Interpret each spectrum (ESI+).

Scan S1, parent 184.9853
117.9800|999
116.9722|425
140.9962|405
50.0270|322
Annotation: Likely inorganic or metal-containing ion. A better scan would help confirm this. Confidence 0.78. RT = 19.7 min CE 50.

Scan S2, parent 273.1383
180.0809|999 [C13H10N+ loss of C6H7N]
167.0730|784 [C12H9N+•]
194.7966|500
273.1396|499 [C19H17N2+ (precursor)]
Annotation: Best ion formula, uncertain: C19H17N2+. Confidence 0.71. RT = 19.7 min CE 50.
Candidates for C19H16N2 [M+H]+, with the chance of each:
N,N'-diphenylbenzenecarboximidamide, c1ccc(N=C(Nc2ccccc2)c2ccccc2)cc1 (28%)
N-(benzhydrylideneamino)aniline, c1ccc(NN=C(c2ccccc2)c2ccccc2)cc1 (4%)
not listed (68%)

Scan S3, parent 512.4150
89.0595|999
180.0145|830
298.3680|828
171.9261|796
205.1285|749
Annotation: Best ion formula, uncertain: C26H58NO8+. A better scan would help confirm this. RT = 19.8 min CE 50.

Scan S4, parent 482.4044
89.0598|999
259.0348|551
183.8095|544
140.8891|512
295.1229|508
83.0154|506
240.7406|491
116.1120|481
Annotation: The ion is C25H56NO7+. A better scan would help confirm this. Much of the strong signal is not assigned to this ion. RT = 19.7 min CE 50.

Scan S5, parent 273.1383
167.0724|999 [C12H9N+•]
273.1392|916 [C19H17N2+ (precursor)]
180.0811|900 [C13H10N+ loss of C6H7N]
72.0561|383
65.0603|380
Annotation: The ion is C19H17N2+. A better scan would help confirm this. Confidence 0.92. RT = 19.8 min CE 50.
Candidates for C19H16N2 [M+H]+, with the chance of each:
N,N'-diphenylbenzenecarboximidamide, c1ccc(N=C(Nc2ccccc2)c2ccccc2)cc1 (15%)
N-(benzhydrylideneamino)aniline, c1ccc(NN=C(c2ccccc2)c2ccccc2)cc1 (7%)
not listed (78%)

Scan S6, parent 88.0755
88.0756|999 [C4H10NO+ (precursor)]
70.0652|507 [C4H8N+ loss of H2O]
43.0179|144 [C2H3O+ loss of C2H7N]
59.9754|90
Annotation: Ion C4H10NO+, likely [M+H]+ of C4H9NO; structure open. Confidence 0.83. RT = 19.8 min CE 50.
Candidates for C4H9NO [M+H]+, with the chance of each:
2-(1-Aziridinyl)ethanol, OCCN1CC1 (32%)
not listed (68%)

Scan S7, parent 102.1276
102.1277|999 [C6H16N+ (precursor)]
74.0966|133 [C4H12N+ loss of C2H4]
58.0652|67 [C3H8N+ loss of C3H8]
46.0653|37 [C2H8N+ loss of C4H8]
Annotation: [M+H]+ of C6H15N, probably Triethylamine, CCN(CC)CC. Confidence 0.71. RT = 19.8 min CE 50.
Candidates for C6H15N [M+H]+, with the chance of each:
Triethylamine, CCN(CC)CC (71%)
not listed (29%)

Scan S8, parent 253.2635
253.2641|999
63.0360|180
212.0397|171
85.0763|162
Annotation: Best ion formula, uncertain: C16H33N2+. A better scan would help confirm this. RT = 19.8 min CE 50.

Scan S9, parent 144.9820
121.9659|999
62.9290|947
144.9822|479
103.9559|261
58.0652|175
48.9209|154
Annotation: Likely inorganic or metal-containing ion. Confidence 0.65. RT = 19.8 min CE 50.

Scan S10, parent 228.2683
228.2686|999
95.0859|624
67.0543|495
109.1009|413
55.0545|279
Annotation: Best ion formula, uncertain: C15H34N+. The spectrum may be mixed. RT = 19.7 min CE 50.

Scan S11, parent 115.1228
72.0808|999 [C4H10N+ loss of C2H5N]
70.0653|177 [C4H8N+ loss of C2H7N]
115.1233|172 [C6H15N2+ (precursor)]
107.0039|119
Annotation: Ion C6H15N2+, likely [M+H]+ of C6H14N2; structure open. Class: Organonitrogen compounds. Confidence 0.78. RT = 19.8 min CE 50.
Candidates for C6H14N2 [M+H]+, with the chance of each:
3-imino-N,N-dimethylbutan-2-amine, CC(=N)C(C)N(C)C (13%)
1,4-Dimethylpiperazine, CN1CCN(C)CC1 (6%)
1-ethylpiperazine, CCN1CCNCC1 (5%)
not listed (76%)

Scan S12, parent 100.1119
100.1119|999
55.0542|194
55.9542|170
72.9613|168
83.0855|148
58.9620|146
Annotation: The ion is C6H14N+. RT = 19.8 min CE 50.

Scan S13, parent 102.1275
102.1276|999 [C6H16N+ (precursor)]
74.0964|115 [C4H12N+ loss of C2H4]
58.0652|44 [C3H8N+ loss of C3H8]
46.0651|33 [C2H8N+ loss of C4H8]
Annotation: [M+H]+ of C6H15N, probably Triethylamine, CCN(CC)CC. Class: Organonitrogen compounds. Confidence 0.71. RT = 19.7 min CE 50.
Candidates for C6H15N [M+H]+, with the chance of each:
Triethylamine, CCN(CC)CC (71%)
not listed (29%)

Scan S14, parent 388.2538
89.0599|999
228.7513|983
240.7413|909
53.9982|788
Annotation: Best ion formula, uncertain: C16H38NO9+. Much of the strong signal is not assigned to this ion. RT = 19.8 min CE 50.

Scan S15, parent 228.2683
228.2688|999 [C15H34N+ (precursor)]
95.0860|620
55.0542|471 [C4H7+ loss of C11H27N]
57.0702|429 [C4H9+ loss of C11H25N]
60.0810|407 [C3H10N+ loss of C12H24]
146.8814|366
Annotation: The ion is C15H34N+. Confidence 1.00. The spectrum may be mixed. RT = 19.8 min CE 50.

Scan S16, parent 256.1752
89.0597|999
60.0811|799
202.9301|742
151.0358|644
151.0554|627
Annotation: The ion is C10H26NO6+. Another ion of the same compound would help confirm this. Much of the strong signal is not assigned to this ion. RT = 19.8 min CE 50.

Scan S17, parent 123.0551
123.0552|999 [C6H7N2O+ (precursor)]
80.0492|202 [C5H6N+ loss of HNCO]
76.0941|65
106.0287|41 [C6H4NO+ loss of NH3]
Annotation: [M+H]+ of C6H6N2O; best candidate, uncertain: Nicotinamide, NC(=O)c1cccnc1. Confidence 0.51. RT = 19.8 min CE 50.
Candidates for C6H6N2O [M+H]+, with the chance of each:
Nicotinamide, NC(=O)c1cccnc1 (51%)
Isonicotinamide, NC(=O)c1ccncc1 (5%)
not listed (44%)

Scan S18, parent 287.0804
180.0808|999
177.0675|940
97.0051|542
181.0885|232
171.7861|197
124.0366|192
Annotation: Best ion formula, uncertain: C9H21O6P2+. A better scan would help confirm this. RT = 19.7 min CE 50.

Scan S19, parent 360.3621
91.0544|999 [C7H7+]
360.3632|754 [C25H46N+ (precursor)]
58.0652|400 [C3H8N+]
150.0984|277
118.0135|241
Annotation: Tentatively Cetalkonium, CCCCCCCCCCCCCCCC[N+](C)(C)Cc1ccccc1 or a related isomer (C25H46N, [M]+). Confidence 0.60. RT = 19.8 min CE 50.
Candidates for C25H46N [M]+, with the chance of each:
Cetalkonium, CCCCCCCCCCCCCCCC[N+](C)(C)Cc1ccccc1 (60%)
not listed (40%)

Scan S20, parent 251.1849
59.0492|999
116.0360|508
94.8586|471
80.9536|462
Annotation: Best ion formula, uncertain: C12H27O5+. Much of the strong signal is not assigned to this ion. RT = 19.8 min CE 50.

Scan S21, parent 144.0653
144.0659|999 [C6H10NO3+ (precursor)]
98.0603|358 [C5H8NO+ loss of CH2O2]
72.0808|316 [C4H10N+ loss of C2O3]
96.0442|217 [C5H6NO+ loss of CH4O2]
Annotation: Ion C6H10NO3+, likely [M+H]+ of C6H9NO3; structure open. Confidence 0.83. RT = 19.7 min CE 50.
Candidates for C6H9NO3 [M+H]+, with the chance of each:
Trimethadione, CN1C(=O)OC(C)(C)C1=O (32%)
not listed (68%)

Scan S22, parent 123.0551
123.0552|999 [C6H7N2O+ (precursor)]
80.0495|232 [C5H6N+ loss of HNCO]
76.0944|103
96.0448|61 [C5H6NO+ loss of HCN]
54.0049|45
Annotation: Tentatively Isonicotinamide, NC(=O)c1ccncc1 or a related isomer (C6H6N2O, [M+H]+). Confidence 0.53. RT = 19.8 min CE 50.
Candidates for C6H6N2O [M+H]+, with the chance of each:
Nicotinamide, NC(=O)c1cccnc1 (30%)
Isonicotinamide, NC(=O)c1ccncc1 (30%)
not listed (40%)

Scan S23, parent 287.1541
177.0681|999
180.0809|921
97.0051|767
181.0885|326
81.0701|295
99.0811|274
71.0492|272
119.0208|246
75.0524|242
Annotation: Low-mass fragments fit 81.0701 C6H9+, 71.0492 C4H7O+. The spectrum may be mixed. RT = 19.8 min CE 50.

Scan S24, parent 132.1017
86.0963|999 [C5H12N+ loss of CH2O2]
44.0495|118 [C2H6N+ loss of C4H8O2]
69.0702|109 [C5H9+ loss of CH5NO2]
129.1436|62
Annotation: [M+H]+ of C6H13NO2; probably Leucine, CC(C)CC(N)C(=O)O or a near isomer. Confidence 0.82. RT = 19.8 min CE 50.
Candidates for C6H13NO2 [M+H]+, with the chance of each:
Leucine, CC(C)CC(N)C(=O)O (82%)
not listed (18%)

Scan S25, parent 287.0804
177.0671|999 [C7H14O3P+ (piece *CC1(CC)COP(C)(=O)OC1)]
180.0809|732
97.0047|458 [CH6O3P+ loss of C8H15O3P]
99.0802|205 [C6H11O+ loss of C3H10O5P2]
71.0492|192 [C4H7O+]
Annotation: [M+H]+ of C9H20O6P2, probably CCC1(COP(C)(=O)OC)COP(C)(=O)OC1. Confidence 0.71. RT = 19.8 min CE 50.
Candidates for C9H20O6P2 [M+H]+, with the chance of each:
CCC1(COP(C)(=O)OC)COP(C)(=O)OC1 (71%)
not listed (29%)

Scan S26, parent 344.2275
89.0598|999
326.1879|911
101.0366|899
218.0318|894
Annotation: [M+NH4]+ of C14H30O8, probably heptaethylene glycol, OCCOCCOCCOCCOCCOCCOCCO. Much of the strong signal is not assigned to this ion. RT = 19.8 min CE 50.

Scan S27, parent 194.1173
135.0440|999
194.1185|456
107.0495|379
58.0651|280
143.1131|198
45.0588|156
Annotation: Precursor loses C3H9N to 135.0440. Low-mass fragments fit 107.0495 C7H7O+, 58.0651 C3H8N+. RT = 19.8 min CE 50.

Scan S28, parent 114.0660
114.0660|999 [C4H8N3O+ (precursor)]
44.0494|831 [C2H6N+ loss of C2H2N2O]
86.0714|82 [C3H8N3+ loss of CO]
72.0810|57
84.0702|44
70.0654|39
Annotation: [M+H]+ of C4H7N3O, probably Creatinine, CN1CC(=O)NC1=N. Confidence 0.86. RT = 19.8 min CE 50.
Candidates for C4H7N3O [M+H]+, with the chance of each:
Creatinine, CN1CC(=O)NC1=N (86%)
not listed (14%)

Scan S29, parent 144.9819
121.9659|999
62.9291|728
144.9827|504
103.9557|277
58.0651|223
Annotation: Likely inorganic or metal-containing ion. Confidence 0.65. RT = 19.7 min CE 50.

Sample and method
Sample origin: Homo sapiens (uninfected)
Acquired on: Thermo Orbitrap Exploris 240
Dose: 41 µM
Time: 12 h
Material: red blood cells
Health: uninfected
Sample: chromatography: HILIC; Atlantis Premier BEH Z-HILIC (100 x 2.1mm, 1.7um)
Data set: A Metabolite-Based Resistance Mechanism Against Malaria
